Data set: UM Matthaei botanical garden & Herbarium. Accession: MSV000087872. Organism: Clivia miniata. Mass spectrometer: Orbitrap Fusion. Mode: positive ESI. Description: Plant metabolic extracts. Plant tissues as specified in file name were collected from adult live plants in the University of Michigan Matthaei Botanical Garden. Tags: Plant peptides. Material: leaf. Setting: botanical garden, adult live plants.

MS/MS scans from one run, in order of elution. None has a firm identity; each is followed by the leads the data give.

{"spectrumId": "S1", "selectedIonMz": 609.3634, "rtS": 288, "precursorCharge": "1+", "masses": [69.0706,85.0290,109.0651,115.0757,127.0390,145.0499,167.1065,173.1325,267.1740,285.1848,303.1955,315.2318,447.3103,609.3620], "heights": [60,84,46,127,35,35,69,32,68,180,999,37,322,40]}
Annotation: C33H53O10+; most likely C33H52O10 as [M+H]+. No structure assigned.
Fragment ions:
69.0706 C5H9+
85.0290 C4H5O2+
109.0651 C7H9O+
115.0757 C6H11O2+
167.1065 C10H15O2+
267.1740 C19H23O+
285.1848 C19H25O2+
303.1955 C19H27O3+
447.3103 C27H43O5+ (C6H10O5 lost)
609.3620 C33H53O10+ (precursor)

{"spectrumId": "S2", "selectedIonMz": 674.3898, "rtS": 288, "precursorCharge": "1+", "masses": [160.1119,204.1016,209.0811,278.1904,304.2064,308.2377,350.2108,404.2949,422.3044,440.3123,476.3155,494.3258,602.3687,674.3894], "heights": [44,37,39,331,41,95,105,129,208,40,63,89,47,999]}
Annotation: Precursor loses C6H12O6 to 494.3258. Low-mass fragments fit 160.1119 C11H14N+. Formula candidates: C37H56NO10+ 0.48.

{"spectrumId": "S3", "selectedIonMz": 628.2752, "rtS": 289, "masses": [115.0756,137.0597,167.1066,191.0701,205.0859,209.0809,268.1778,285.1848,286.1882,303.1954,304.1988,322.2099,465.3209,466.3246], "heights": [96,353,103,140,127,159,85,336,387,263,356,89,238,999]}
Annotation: Composition C33H42NO11+; not identified further. This scan alone may not settle the call. Some main peaks are unassigned, so the spectrum may be mixed.
